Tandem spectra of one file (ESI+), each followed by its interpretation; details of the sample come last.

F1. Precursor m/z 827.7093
strong (>30%): 827.7090 [C51H96NaO6+ (precursor)]
medium (5-30%): 550.4903 551.5056 [C35H67O4+] 549.4884 571.5724 237.2165
weak (<5%): 552.5073 573.4870 239.2389 123.1189 571.4752
-> Best ion formula, uncertain: C51H96NaO6+. tR 1.0 min.

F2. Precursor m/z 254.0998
strong (>30%): 172.0965 [C8H14NO3+ (loss of C2H3NaO2)]
medium (5-30%): 254.0993 [C10H17NNaO5+ (precursor)] 173.1003 194.0766 158.0802 [C7H12NO3+ (loss of C3H5NaO2)]
-> [M+Na]+ of C10H17NO5; a weak lead is 2-[acetyl(2-acetyloxyethyl)amino]ethyl acetate, CC(=O)OCCN(CCOC(C)=O)C(C)=O or something close to it. tR 8.9 min.
Possible structures for C10H17NO5 [M+Na]+ (probability): 2-[acetyl(2-acetyloxyethyl)amino]ethyl acetate, CC(=O)OCCN(CCOC(C)=O)C(C)=O: 0.28; other: 0.72

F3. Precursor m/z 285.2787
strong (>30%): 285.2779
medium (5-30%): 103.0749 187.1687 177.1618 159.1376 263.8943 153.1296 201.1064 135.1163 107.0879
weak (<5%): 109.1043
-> Ion C18H37O2+, likely [M+H]+ of C18H36O2; structure open. tR 9.7 min.

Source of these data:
Instrument: maXis
Run type: blank
Data set: Cyanobacteria Plate 32 33 34
